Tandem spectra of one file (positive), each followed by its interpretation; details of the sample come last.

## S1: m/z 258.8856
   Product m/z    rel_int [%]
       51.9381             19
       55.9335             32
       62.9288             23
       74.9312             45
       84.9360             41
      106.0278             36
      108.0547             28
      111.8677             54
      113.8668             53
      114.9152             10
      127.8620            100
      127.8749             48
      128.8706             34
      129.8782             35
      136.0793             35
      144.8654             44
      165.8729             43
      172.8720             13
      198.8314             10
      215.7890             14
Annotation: Reads as inorganic or metal-containing ion. (p = 0.65). tR 15.1 min.

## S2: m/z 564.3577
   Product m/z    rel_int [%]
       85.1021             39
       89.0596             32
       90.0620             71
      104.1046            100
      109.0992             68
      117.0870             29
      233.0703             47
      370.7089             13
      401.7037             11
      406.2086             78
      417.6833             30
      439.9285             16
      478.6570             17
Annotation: Best ion formula, uncertain: C24H54NO13+. This scan alone may not settle the call. Much of the strong signal is not assigned to this ion. tR 15.2 min.

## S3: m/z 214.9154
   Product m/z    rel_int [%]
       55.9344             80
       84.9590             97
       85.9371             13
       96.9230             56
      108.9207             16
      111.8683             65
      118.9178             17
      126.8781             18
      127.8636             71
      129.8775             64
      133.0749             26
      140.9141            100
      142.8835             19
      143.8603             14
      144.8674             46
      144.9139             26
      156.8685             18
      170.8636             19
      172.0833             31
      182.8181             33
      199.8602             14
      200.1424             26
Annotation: Reads as inorganic or metal-containing ion. (p = 0.65). tR 15.2 min.

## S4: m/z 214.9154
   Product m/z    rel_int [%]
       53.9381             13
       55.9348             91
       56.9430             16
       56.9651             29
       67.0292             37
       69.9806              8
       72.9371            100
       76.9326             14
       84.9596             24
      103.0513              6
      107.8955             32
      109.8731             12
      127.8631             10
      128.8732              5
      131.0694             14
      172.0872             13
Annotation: Reads as inorganic or metal-containing ion. (p = 0.65). tR 15.2 min.

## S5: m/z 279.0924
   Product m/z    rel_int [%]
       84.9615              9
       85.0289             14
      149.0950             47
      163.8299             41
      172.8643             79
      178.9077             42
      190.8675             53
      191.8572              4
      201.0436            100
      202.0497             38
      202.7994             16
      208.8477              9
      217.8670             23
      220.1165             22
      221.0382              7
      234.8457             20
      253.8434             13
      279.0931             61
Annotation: Best ion formula, uncertain: C18H16OP+. Much of the strong signal is not assigned to this ion. tR 15.2 min.

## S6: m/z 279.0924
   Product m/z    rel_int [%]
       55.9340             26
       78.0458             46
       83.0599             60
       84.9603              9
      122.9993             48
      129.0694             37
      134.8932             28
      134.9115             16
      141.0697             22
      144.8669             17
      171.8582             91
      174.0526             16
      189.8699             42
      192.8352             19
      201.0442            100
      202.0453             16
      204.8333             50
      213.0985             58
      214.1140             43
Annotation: Ion formula C18H16OP+; adduct and structure open. This scan alone may not settle the call. Much of the strong signal is not assigned to this ion. tR 15.2 min.

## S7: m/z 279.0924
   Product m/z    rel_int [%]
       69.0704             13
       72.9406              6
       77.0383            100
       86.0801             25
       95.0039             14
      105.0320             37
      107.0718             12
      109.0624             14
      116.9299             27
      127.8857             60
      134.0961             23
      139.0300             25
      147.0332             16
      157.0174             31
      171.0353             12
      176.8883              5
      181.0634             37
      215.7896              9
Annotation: Ion formula C18H16OP+; adduct and structure open. This scan alone may not settle the call. tR 15.2 min.

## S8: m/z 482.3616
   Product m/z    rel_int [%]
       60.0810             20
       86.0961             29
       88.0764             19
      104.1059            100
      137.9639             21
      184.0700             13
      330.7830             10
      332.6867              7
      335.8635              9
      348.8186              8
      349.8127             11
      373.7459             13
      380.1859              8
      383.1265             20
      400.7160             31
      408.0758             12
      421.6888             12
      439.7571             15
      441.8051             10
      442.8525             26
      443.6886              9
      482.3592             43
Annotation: Small ions: 104.1059 C5H14NO+, 86.0961 C5H12N+, 60.0810 C3H10N+. Often a marker: 104.1059 (choline), 86.0961 (leucine or isoleucine immonium); isomers are possible. tR 15.2 min.

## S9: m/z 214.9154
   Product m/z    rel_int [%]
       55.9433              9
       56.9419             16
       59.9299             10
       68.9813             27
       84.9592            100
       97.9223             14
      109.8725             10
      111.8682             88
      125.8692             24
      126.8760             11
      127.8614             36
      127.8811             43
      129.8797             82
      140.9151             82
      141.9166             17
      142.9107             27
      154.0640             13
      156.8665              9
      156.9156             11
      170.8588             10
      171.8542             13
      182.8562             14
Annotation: Reads as inorganic or metal-containing ion. (p = 0.80). tR 15.2 min.

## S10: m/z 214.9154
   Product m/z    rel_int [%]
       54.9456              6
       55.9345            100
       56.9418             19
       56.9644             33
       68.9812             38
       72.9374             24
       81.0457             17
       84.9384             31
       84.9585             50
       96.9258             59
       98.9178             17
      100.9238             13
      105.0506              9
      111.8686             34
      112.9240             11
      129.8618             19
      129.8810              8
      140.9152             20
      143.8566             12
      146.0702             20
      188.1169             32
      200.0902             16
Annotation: Reads as inorganic or metal-containing ion. (p = 0.65). tR 15.2 min.

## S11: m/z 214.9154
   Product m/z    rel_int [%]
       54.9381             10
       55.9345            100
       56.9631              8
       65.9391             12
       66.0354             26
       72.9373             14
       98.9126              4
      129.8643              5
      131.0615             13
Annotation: Reads as inorganic or metal-containing ion. (p = 0.65). tR 15.2 min.

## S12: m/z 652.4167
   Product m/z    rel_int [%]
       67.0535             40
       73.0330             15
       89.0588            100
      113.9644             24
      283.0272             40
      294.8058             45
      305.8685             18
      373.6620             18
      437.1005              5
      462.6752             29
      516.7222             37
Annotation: Small ions: 89.0588 C4H9O2+, 67.0535 C5H7+. Often a marker: 89.0588 (polyethylene glycol unit); isomers are possible. tR 15.2 min.

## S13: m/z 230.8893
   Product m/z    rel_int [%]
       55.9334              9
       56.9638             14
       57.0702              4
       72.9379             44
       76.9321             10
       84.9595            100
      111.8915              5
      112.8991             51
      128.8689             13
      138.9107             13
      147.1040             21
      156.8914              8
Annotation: Reads as inorganic or metal-containing ion. (p = 0.80). tR 15.2 min.

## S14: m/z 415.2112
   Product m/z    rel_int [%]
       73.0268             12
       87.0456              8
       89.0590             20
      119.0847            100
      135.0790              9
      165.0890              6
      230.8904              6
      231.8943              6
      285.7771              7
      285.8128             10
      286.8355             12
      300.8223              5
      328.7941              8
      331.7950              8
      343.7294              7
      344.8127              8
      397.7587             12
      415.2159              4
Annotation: Assigned ions: 135.0790 C9H11O+, 119.0847 C9H11+. Best ion formula, uncertain: C24H31O6+. (p = 0.66). tR 15.2 min.
Structure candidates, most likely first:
CCc1ccc(C2OC3COC(c4ccc(CC)cc4)OC3C(C(O)CO)O2)cc1 as [M+H]+ 0.16
Dimethyldibenzylidene sorbitol, Cc1ccc(C2OC3COC(c4ccc(C)c(C)c4)OC3C(C(O)CO)O2)cc1C as [M+H]+ 0.13
Schizandrin, COc1cc2c(c(OC)c1OC)-c1c(cc(OC)c(OC)c1OC)CC(C)(O)C(C)C2 as [M+H-H2O]+ 0.05
Cc1ccc(C2OC3COC(c4ccc(C)cc4C)OC3C(C(O)CO)O2)c(C)c1 as [M+H]+ 0.04
Cc1ccc(C)c(C2OC3COC(c4cc(C)ccc4C)OC3C(C(O)CO)O2)c1 as [M+H]+ 0.03
other 0.59

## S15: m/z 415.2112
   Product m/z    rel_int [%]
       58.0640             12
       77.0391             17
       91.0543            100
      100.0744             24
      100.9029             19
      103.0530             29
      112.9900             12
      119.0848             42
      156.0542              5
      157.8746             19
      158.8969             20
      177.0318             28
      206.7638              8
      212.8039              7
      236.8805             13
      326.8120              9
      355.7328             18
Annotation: Ion formula C24H31O6+; adduct and structure open. This scan alone may not settle the call. (p = 0.94). tR 15.2 min.

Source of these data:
Species: Tunicata
Mass spectrometer: 6545 Q-TOF LC/MS
Preparation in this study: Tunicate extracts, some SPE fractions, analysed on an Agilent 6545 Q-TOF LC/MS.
Material: tunicate
Method: Agilent 6545 Q-TOF LC/MS
Title: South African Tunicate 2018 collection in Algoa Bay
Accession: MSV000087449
